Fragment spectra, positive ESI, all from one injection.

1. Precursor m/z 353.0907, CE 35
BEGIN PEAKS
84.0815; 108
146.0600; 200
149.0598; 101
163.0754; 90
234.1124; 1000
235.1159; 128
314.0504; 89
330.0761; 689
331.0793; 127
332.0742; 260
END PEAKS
Reads as calcium adduct ion (CaC16H20NO4Na+).

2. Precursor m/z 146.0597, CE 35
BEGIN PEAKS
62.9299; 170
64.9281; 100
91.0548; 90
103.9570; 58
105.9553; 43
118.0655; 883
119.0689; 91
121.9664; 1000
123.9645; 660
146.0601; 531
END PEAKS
Best ion formula, uncertain: C9H8NO+. Much of the strong signal is not assigned to this ion.

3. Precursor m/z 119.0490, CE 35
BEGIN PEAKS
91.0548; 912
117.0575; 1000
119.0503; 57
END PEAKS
Best ion formula, uncertain: C8H7O+. Possibly formed in the source.
